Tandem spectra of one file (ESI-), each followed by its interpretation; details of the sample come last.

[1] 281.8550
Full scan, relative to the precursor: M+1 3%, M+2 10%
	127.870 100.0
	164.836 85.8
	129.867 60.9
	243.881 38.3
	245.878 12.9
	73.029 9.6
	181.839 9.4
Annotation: Reads as inorganic or metal-containing ion. (p = 0.80). tR 2.2 min. Energy setting: 35.

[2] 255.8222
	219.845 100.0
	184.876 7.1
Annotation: Reads as inorganic or metal-containing ion. (p = 0.80). tR 2.3 min. Energy setting: 35.

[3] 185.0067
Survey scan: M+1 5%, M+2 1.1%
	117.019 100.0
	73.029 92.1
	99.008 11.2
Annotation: Likely Succinic acid, O=C(O)CCC(=O)O (C4H6O4, [M-H+HCOONa]-). Another ion of the same compound would help confirm this. (p = 0.70). tR 2.2 min. Energy setting: 35.
Fragment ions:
  m/z 117.019 C4H5O4- (CHNaO2 lost)
  m/z 99.008 C4H3O3- (CH3NaO3 lost)
  m/z 73.029 C3H5O2-

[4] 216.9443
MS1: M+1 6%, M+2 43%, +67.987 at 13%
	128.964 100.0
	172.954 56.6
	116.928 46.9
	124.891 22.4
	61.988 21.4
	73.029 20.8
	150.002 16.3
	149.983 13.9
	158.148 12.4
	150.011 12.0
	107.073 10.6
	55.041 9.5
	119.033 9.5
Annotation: Reads as inorganic or metal-containing ion. (p = 0.80). tR 2.2 min. Energy setting: 35.

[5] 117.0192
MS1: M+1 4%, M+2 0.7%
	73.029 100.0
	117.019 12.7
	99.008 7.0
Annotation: Likely Succinic acid, O=C(O)CCC(=O)O (C4H6O4, [M-H]-). (p = 0.72). tR 2.2 min. Energy setting: 35.
Possible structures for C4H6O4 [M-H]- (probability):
  Succinic acid, O=C(O)CCC(=O)O (72%)
  something else (28%)
Fragment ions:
  m/z 117.019 precursor
  m/z 99.008 C4H3O3- (H2O lost)
  m/z 73.029 C3H5O2- (CO2 lost)

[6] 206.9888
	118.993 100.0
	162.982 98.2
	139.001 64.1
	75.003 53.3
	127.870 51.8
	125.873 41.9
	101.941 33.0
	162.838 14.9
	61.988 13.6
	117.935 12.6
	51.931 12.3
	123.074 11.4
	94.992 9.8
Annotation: Ion formula probably C5HF6O2-. The call may need more than this one scan. Much of the strong signal is not assigned to this ion. The spectrum may be mixed. tR 2.3 min. Energy setting: 35.

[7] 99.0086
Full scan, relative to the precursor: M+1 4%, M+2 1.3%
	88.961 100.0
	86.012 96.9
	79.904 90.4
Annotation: Ion formula probably C4H3O3-. Another ion of the same compound would help confirm this. Much of the strong signal is not assigned to this ion. tR 2.2 min. Energy setting: 35.

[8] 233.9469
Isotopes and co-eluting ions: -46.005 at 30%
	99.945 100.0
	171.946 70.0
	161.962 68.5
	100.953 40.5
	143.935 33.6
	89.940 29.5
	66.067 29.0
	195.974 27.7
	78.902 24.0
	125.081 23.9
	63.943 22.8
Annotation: Reads as inorganic or metal-containing ion. (p = 0.80). tR 2.2 min. Energy setting: 35.

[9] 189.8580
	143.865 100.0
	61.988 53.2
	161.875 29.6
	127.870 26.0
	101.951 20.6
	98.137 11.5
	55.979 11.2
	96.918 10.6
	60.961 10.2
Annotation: Reads as inorganic or metal-containing ion. (p = 0.80). tR 2.1 min. Energy setting: 35.

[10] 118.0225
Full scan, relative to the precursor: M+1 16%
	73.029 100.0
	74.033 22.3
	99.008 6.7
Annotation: No confident match or formula. tR 2.2 min. Energy setting: 35.

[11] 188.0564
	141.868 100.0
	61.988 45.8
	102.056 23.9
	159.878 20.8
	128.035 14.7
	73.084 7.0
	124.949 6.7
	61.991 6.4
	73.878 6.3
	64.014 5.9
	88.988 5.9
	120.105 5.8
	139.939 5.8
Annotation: The ion is C7H10NO5-. Much of the strong signal is not assigned to this ion. The spectrum may be mixed. tR 2.1 min. Energy setting: 35.

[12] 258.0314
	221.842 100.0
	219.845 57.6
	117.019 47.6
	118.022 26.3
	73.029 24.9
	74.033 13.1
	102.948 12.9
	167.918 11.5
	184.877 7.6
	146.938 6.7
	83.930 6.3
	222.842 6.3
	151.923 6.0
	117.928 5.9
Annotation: Reads as inorganic or metal-containing ion. (p = 0.80) The spectrum may be mixed. tR 2.2 min. Energy setting: 35.

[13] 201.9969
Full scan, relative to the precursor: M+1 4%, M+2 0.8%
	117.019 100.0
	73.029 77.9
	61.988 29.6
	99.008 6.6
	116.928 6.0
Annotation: Unknown. tR 2.2 min. Energy setting: 35.

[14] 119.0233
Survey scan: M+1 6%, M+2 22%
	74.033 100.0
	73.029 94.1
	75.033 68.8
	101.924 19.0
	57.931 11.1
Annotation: Precursor loses CO2 to 75.033. tR 2.2 min. Energy setting: 35.

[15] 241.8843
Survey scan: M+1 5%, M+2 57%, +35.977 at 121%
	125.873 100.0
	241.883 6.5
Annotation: Reads as inorganic or metal-containing ion. (p = 0.65). tR 2.2 min. Energy setting: 35.

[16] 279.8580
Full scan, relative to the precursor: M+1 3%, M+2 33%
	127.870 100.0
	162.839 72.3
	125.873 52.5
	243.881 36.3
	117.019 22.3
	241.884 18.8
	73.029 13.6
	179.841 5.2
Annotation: Reads as inorganic or metal-containing ion. (p = 0.80). tR 2.2 min. Energy setting: 35.

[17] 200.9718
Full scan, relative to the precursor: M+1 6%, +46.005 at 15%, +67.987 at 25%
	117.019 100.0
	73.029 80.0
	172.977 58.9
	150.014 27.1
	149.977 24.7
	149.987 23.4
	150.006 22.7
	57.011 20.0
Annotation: Precursor loses CO to 172.977. tR 2.2 min. Energy setting: 35.

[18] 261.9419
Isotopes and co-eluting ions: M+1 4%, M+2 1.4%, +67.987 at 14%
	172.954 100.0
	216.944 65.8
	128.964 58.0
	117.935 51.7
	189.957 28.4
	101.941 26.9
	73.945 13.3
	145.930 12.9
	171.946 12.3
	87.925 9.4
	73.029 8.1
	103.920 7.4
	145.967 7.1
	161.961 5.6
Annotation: Reads as inorganic or metal-containing ion. (p = 0.80). tR 2.2 min. Energy setting: 35.

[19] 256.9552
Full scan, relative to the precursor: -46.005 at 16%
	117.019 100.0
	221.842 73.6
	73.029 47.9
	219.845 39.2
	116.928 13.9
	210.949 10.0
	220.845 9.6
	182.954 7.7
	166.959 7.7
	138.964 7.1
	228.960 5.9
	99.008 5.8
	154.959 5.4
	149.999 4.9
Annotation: Reads as inorganic or metal-containing ion. A better scan would help confirm this. (p = 0.78). tR 2.1 min. Energy setting: 35.

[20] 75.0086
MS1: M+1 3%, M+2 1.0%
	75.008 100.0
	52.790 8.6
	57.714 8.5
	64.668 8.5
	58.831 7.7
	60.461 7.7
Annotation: The ion is C2H3O3-. A better scan would help confirm this. tR 2.3 min. Energy setting: 35.

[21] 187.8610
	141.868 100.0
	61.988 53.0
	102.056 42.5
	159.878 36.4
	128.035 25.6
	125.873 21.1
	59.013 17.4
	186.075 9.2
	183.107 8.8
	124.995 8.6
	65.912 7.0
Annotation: Reads as inorganic or metal-containing ion. (p = 0.80) The spectrum may be mixed. tR 2.1 min. Energy setting: 35.

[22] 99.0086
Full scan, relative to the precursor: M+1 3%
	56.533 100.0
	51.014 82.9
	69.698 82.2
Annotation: Ion formula probably C4H3O3-. Another ion of the same compound would help confirm this. Much of the strong signal is not assigned to this ion. tR 2.3 min. Energy setting: 35.

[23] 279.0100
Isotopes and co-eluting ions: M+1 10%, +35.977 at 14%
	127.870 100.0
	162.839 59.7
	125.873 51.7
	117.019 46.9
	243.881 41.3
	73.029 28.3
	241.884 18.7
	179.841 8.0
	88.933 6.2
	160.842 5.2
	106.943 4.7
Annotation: Reads as inorganic or metal-containing ion. (p = 0.80). tR 2.2 min. Energy setting: 35.

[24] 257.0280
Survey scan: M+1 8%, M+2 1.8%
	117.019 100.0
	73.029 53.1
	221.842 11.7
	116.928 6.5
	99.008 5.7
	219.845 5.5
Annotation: Reads as inorganic or metal-containing ion. A better scan would help confirm this. (p = 0.78). tR 2.2 min. Energy setting: 35.

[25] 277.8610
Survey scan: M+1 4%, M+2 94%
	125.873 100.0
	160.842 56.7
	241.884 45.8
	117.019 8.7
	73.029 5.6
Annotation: Reads as inorganic or metal-containing ion. (p = 0.80). tR 2.2 min. Energy setting: 35.

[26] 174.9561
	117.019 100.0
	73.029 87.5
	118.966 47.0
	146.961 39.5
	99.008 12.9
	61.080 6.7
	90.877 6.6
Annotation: Precursor loses CO to 146.961. The spectrum may be mixed. tR 2.2 min. Energy setting: 35.

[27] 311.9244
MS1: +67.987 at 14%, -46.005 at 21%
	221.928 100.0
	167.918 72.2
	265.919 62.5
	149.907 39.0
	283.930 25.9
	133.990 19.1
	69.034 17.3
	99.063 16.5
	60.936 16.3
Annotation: Reads as inorganic or metal-containing ion. (p = 0.80). tR 2.2 min. Energy setting: 35.

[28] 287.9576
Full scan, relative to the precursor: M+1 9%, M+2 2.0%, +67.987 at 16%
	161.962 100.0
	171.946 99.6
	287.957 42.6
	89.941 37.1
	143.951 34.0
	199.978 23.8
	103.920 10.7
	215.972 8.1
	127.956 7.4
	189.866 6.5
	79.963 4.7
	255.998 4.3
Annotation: Reads as inorganic or metal-containing ion. (p = 0.80). tR 2.2 min. Energy setting: 35.

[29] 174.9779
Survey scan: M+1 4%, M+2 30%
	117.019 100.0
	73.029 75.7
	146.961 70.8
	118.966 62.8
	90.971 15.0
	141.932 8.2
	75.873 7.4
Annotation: No confident match or formula. tR 2.2 min. Energy setting: 35.

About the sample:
Species: Vibrio cholerae
Instrument: Thermo Fusion Orbitrap
Method: rp neg
Strain: N16961 background
Material: bacterial cells
Sample: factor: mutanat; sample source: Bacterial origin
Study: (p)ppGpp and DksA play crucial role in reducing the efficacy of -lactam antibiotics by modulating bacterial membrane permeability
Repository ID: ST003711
